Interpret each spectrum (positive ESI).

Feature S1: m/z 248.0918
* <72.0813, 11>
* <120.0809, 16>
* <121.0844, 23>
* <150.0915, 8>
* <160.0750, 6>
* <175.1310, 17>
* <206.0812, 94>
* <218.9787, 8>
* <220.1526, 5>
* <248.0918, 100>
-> Ion formula probably C13H14NO4+. Eluted at 2.7 min.
Annotated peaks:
  120.0809 C8H10N+
  150.0915 C9H12NO+
  160.0750 C10H10NO+
  206.0812 C11H12NO3+
  248.0918 C13H14NO4+ (precursor)

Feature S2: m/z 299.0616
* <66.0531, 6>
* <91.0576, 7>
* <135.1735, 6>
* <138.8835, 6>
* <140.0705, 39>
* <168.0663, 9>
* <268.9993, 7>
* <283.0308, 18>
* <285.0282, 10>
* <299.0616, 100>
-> Ion formula probably C12H16N2O3PS+. Eluted at 2.8 min.

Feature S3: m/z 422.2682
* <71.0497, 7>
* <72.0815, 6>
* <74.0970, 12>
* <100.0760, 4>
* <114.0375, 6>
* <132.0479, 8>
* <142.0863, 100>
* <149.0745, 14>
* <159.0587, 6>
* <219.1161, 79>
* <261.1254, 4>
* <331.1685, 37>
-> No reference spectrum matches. Formula candidates: C19H40N3O5S+ (score 0.33, explains 75%). Small ions: 142.0863 C7H12NO2+, 74.0970 C4H12N+, 71.0497 C4H7O+. Eluted at 2.8 min.

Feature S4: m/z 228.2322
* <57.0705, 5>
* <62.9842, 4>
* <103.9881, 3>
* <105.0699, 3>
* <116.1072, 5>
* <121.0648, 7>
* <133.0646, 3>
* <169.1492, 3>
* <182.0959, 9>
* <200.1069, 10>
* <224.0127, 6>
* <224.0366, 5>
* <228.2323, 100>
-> Composition C14H30NO+; not identified further. A better scan would help confirm this. Eluted at 2.8 min.

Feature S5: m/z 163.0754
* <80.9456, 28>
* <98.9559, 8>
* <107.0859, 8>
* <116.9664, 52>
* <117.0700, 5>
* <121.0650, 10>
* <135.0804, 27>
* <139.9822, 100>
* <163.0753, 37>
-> Composition C10H11O2+; not identified further. A better scan would help confirm this. Much of the strong signal is not assigned to this ion. Eluted at 2.9 min.

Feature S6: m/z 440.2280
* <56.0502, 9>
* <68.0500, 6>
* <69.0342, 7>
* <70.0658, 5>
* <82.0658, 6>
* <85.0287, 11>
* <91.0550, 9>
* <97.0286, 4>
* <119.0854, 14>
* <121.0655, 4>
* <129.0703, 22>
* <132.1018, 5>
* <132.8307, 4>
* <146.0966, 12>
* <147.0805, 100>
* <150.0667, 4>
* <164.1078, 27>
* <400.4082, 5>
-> Ion formula probably C22H34NO8+. Eluted at 2.9 min.
Annotated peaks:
  56.0502 C3H6N+
  68.0500 C4H6N+
  69.0342 C4H5O+
  70.0658 C4H8N+
  82.0658 C5H8N+
  85.0287 C4H5O2+
  91.0550 C7H7+
  97.0286 C5H5O2+
  119.0854 C9H11+
  121.0655 C8H9O+
  129.0703 C10H9+
  132.1018 C6H14NO2+
  146.0966 C10H12N+
  147.0805 C10H11O+
  164.1078 C10H14NO+

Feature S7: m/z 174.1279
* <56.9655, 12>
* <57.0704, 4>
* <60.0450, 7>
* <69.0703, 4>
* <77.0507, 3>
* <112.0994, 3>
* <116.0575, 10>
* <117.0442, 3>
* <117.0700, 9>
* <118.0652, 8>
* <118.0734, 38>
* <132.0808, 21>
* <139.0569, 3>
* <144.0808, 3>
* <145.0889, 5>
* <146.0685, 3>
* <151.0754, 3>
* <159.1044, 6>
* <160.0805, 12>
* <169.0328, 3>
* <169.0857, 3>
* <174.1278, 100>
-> Composition C12H16N+; not identified further. Eluted at 3.0 min.

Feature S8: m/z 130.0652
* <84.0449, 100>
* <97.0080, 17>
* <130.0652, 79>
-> Ion formula probably C9H8N+. Much of the strong signal is not assigned to this ion. Eluted at 3.0 min.

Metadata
The study covers: Botrytis cinerea, Bacillus subtilis
Acquired on: Q Exactive HF
Run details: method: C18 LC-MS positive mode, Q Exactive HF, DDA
Data set: Botrytis-Bacillus - Interaction
